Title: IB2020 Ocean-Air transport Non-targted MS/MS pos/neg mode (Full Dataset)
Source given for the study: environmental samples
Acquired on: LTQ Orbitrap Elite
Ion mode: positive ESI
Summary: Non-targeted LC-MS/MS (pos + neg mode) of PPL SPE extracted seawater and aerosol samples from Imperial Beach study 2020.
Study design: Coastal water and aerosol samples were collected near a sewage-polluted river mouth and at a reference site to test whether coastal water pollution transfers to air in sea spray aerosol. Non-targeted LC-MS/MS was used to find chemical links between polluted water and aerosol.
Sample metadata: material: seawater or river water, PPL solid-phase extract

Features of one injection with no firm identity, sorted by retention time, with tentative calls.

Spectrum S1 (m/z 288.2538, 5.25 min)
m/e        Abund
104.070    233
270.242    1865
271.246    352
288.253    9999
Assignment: Likely formula C16H33NO3 ([M+H]+, ion C16H34NO3+). Estimated probability 0.85.
Peak assignments: 104.070 C4H10NO2+ loss of C12H24O | 270.242 C16H32NO2+ loss of H2O | 288.253 C16H34NO3+ precursor
Ranked candidates for C16H33NO3 [M+H]+: carboxymethyl-(2-hydroxydodecyl)-dimethylazanium, CCCCCCCCCCC(O)C[N+](C)(C)CC(=O)[O-] (14%) | 3-[2-hydroxydodecyl(methyl)amino]propanoic acid, CCCCCCCCCCC(O)CN(C)CCC(=O)O (6%) | none of these (80%)

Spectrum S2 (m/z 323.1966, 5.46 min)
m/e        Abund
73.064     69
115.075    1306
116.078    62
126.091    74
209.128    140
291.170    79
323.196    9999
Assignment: Likely formula C17H26N2O4 ([M+H]+, ion C17H27N2O4+). Estimated probability 0.70.
Peak assignments: 73.064 C4H9O+ | 115.075 C6H11O2+ | 126.091 C7H12NO+ loss of C10H15NO3 | 209.128 C11H17N2O2+ loss of C6H10O2 | 291.170 C16H23N2O3+ loss of CH4O | 323.196 C17H27N2O4+ precursor

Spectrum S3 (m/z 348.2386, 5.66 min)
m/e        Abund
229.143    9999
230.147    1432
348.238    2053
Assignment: Best ion formula, uncertain: C17H34NO6+. Estimated probability 0.67.
Peak assignments: 229.143 C12H21O4+ loss of C5H13NO2 | 348.238 C17H34NO6+ precursor

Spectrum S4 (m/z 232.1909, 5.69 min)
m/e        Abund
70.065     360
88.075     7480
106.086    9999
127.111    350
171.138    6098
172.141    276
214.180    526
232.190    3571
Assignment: [M+H]+ of C12H25NO3, probably N,N-bis(2-hydroxyethyl)octanamide, CCCCCCCC(=O)N(CCO)CCO. Class: Fatty Acyls. Estimated probability 0.78.
Peak assignments: 88.075 C4H10NO+ loss of C8H16O2 | 106.086 C4H12NO2+ loss of C8H14O | 171.138 C10H19O2+ loss of C2H7NO | 214.180 C12H24NO2+ loss of H2O | 232.190 C12H26NO3+ precursor
Ranked candidates for C12H25NO3 [M+H]+: N,N-bis(2-hydroxyethyl)octanamide, CCCCCCCC(=O)N(CCO)CCO (78%) | none of these (22%)

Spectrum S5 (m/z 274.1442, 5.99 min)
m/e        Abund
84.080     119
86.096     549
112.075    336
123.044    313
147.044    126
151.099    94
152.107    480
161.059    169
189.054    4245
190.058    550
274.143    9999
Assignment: Tentatively O=C(C=CC=Cc1ccc(O)c(O)c1)N1CCCCC1 (C16H19NO3, [M+H]+). Class: Piperidines. Estimated probability 0.66.
Peak assignments: 86.096 C5H12N+ loss of C11H8O3 | 112.075 C6H10NO+ loss of C10H10O2 | 123.044 C7H7O2+ loss of C9H13NO | 152.107 C9H14NO+ loss of C7H6O2 | 189.054 C11H9O3+ loss of C5H11N | 274.143 C16H20NO3+ precursor
Ranked candidates for C16H19NO3 [M+H]+: O=C(C=CC=Cc1ccc(O)c(O)c1)N1CCCCC1 (66%) | none of these (34%)

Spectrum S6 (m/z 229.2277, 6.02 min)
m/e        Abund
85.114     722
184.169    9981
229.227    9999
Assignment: Likely formula C13H28N2O ([M+H]+, ion C13H29N2O+). This scan alone may not settle the call. Estimated probability 0.86.
Peak assignments: 184.169 C11H22NO+ loss of C2H7N | 229.227 C13H29N2O+ precursor
Ranked candidates for C13H28N2O [M+H]+: N-[3-(dimethylamino)propyl]octanamide, CCCCCCCC(=O)NCCCN(C)C (7%) | N-[2-(dimethylamino)ethyl]nonanamide, CCCCCCCCC(=O)NCCN(C)C (4%) | none of these (89%)

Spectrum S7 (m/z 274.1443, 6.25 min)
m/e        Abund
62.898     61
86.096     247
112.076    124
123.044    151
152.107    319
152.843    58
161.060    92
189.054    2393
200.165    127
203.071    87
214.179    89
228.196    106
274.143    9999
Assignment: Tentatively O=C(C=CC=Cc1ccc(O)c(O)c1)N1CCCCC1 (C16H19NO3, [M+H]+). Estimated probability 0.63.
Peak assignments: 86.096 C5H12N+ loss of C11H8O3 | 112.076 C6H10NO+ loss of C10H10O2 | 123.044 C7H7O2+ loss of C9H13NO | 152.107 C9H14NO+ loss of C7H6O2 | 189.054 C11H9O3+ loss of C5H11N | 274.143 C16H20NO3+ precursor
Ranked candidates for C16H19NO3 [M+H]+: O=C(C=CC=Cc1ccc(O)c(O)c1)N1CCCCC1 (63%) | none of these (37%)

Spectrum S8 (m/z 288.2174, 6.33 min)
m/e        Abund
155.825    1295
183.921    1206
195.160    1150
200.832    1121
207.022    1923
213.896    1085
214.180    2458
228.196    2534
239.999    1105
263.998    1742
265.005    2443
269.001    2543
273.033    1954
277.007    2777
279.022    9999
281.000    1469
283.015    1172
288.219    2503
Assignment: Best ion formula, uncertain: C15H30NO4+.

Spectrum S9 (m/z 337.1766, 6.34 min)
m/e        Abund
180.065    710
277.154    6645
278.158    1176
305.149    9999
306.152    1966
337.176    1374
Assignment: Best ion formula, uncertain: C17H25N2O5+. Estimated probability 0.77.
Peak assignments: 180.065 C9H10NO3+ loss of C8H15NO2 | 277.154 C15H21N2O3+ loss of C2H4O2 | 305.149 C16H21N2O4+ loss of CH4O | 337.176 C17H25N2O5+ precursor

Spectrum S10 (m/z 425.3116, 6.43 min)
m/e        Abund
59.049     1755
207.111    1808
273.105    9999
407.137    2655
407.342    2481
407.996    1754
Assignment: Composition C21H45O8+; not identified further. This scan alone may not settle the call.

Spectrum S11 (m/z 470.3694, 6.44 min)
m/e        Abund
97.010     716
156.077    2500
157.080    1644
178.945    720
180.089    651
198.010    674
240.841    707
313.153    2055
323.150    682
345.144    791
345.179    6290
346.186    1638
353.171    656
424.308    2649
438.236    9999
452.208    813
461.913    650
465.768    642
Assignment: Composition C23H52NO8+; not identified further. This scan alone may not settle the call.

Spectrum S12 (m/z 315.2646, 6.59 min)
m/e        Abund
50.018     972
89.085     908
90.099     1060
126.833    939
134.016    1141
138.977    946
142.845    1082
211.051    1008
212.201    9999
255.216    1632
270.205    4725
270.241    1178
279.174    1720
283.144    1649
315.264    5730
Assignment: Best ion formula, uncertain: C17H35N2O3+. Estimated probability 0.79.
Peak assignments: 212.201 C13H26NO+ loss of C4H9NO2 | 270.205 C15H28NO3+ loss of C2H7N | 270.241 C16H32NO2+ loss of CH3NO | 315.264 C17H35N2O3+ precursor
Ranked candidates: 2-[3-(decanoylamino)propyl-dimethylazaniumyl]acetate, CCCCCCCCCC(=O)NCCC[N+](C)(C)CC(=O)[O-] as [M+H]+ (5%) | carboxymethyl-[3-(decanoylamino)propyl]-dimethylazanium, CCCCCCCCCC(=O)NCCC[N+](C)(C)CC(=O)O as [M]+ (5%) | none of these (90%)

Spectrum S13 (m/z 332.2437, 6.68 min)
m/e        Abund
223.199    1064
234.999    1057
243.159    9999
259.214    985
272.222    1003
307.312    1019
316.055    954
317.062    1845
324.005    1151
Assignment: Best ion formula, uncertain: C17H34NO5+. Estimated probability 0.51.
Peak assignments: 243.159 C13H23O4+ loss of C4H11NO

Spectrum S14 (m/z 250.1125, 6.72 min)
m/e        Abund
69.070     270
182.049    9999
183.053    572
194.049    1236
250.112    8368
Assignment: Tentatively N-(3-methylbut-2-enyl)-2-methylsulfanyl-7H-purin-6-amine, CSc1nc(NCC=C(C)C)c2[nH]cnc2n1 (C11H15N5S, [M+H]+). Estimated probability 0.62.
Peak assignments: 182.049 C6H8N5S+ loss of C5H8 | 194.049 C7H8N5S+ loss of C4H8 | 250.112 C11H16N5S+ precursor
Ranked candidates for C11H15N5S [M+H]+: N-(3-methylbut-2-enyl)-2-methylsulfanyl-7H-purin-6-amine, CSc1nc(NCC=C(C)C)c2[nH]cnc2n1 (62%) | none of these (38%)

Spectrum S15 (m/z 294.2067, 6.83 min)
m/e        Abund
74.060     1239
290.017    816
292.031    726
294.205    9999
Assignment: Likely formula C17H27NO3 ([M+H]+, ion C17H28NO3+).
